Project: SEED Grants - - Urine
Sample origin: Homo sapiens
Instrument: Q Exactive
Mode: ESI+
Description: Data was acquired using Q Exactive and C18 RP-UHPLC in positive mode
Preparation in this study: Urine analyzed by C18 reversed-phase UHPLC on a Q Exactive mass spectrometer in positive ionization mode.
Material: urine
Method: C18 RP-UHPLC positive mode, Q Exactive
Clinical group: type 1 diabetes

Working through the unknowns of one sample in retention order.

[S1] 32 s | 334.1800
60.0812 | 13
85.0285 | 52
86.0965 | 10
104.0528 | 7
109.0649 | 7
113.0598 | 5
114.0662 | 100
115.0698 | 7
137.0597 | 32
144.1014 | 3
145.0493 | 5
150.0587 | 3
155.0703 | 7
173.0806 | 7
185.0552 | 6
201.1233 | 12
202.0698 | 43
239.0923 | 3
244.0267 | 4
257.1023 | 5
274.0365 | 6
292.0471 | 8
By mass alone: 114.0662 C4H8N3O+, 85.0285 C4H5O2+, 60.0812 C3H10N+. Commonly read as 85.0285 (the acylcarnitine marker), though other structures fit. No formula scored well. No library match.

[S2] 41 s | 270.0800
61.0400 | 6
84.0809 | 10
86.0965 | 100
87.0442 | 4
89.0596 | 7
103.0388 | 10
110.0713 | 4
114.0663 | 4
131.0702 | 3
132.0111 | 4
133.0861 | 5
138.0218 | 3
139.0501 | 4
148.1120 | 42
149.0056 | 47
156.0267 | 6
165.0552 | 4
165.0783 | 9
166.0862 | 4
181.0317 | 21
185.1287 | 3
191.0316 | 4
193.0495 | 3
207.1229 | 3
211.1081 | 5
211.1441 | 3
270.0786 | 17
By mass alone: 148.1120 C10H14N+, 103.0388 C4H7O3+, 86.0965 C5H12N+. Commonly read as 86.0965 (leucine or isoleucine immonium), though other structures fit. Ranked ion formulas (unconfirmed): C12H16NO4S+ (77% of fragment height). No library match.

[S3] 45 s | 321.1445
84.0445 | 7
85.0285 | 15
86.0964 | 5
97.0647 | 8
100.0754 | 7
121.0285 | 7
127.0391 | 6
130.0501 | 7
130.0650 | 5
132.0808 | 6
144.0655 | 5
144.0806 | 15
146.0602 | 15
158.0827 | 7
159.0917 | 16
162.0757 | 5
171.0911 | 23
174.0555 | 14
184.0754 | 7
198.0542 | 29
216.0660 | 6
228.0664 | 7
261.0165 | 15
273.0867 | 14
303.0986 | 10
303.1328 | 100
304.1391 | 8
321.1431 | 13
Losses from the precursor: C6H10O5 to 159.0917. Assigned ions: 303.1328 C16H19N2O4+, 171.0911 C11H11N2+, 159.0917 C10H11N2+, 146.0602 C9H8NO+, 144.0806 C10H10N+, 85.0285 C4H5O2+. Ion formula probably C16H21N2O5+. (p = 0.59)

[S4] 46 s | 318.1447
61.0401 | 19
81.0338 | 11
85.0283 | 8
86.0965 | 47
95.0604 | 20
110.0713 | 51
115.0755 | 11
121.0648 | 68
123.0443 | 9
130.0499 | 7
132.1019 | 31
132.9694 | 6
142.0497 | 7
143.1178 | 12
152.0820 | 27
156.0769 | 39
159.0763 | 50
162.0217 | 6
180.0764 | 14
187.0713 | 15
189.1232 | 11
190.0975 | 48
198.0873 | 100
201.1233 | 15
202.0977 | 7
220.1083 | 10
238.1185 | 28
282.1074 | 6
Peaks explained: 198.0873 C8H12N3O3+, 121.0648 C8H9O+. C16H20N3O4+; most likely C16H19N3O4 as [M+H]+. No structure assigned. Class: Carboxylic acids and derivatives. (p = 0.83)

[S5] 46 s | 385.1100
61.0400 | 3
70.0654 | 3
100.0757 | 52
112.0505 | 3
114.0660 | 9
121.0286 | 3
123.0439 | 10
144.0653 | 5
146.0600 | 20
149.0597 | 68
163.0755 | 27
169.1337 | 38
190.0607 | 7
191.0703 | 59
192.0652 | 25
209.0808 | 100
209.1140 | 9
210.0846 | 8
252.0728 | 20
By mass alone: 169.1337 C9H17N2O+, 123.0439 C7H7O2+, 100.0757 C5H10NO+. Ranked ion formulas (unconfirmed): C13H17N6O8+ (98% of fragment height). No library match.

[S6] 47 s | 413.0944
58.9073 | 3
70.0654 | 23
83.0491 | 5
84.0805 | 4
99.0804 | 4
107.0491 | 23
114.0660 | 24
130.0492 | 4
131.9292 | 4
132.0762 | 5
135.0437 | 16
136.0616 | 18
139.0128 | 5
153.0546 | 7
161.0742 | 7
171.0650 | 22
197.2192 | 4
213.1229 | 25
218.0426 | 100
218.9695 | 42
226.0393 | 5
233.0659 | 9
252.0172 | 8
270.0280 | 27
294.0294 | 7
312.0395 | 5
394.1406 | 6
Ion formula probably C18H18N2NaO8+. Another ion of the same compound would help confirm this. (p = 0.88)

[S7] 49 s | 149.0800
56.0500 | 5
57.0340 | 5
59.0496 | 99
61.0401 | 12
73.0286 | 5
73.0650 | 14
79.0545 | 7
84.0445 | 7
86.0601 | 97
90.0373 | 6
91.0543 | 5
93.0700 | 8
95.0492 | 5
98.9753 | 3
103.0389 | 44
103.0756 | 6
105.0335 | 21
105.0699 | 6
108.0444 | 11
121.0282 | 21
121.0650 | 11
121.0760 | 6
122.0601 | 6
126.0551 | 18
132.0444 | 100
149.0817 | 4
Losses from the precursor: C2H6O to 103.0389. C6H13O4+; most likely C6H12O4 as [M+H]+. No structure assigned.

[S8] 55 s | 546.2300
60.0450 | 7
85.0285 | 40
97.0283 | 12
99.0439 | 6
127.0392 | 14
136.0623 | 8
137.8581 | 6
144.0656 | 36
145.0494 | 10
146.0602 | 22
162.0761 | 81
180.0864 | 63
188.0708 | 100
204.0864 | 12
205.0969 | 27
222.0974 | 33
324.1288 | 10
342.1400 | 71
By mass alone: 162.0761 C6H12NO4+, 144.0656 C6H10NO3+, 85.0285 C4H5O2+. Ranked ion formulas (unconfirmed): C23H36N3O12+ (94% of fragment height). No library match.
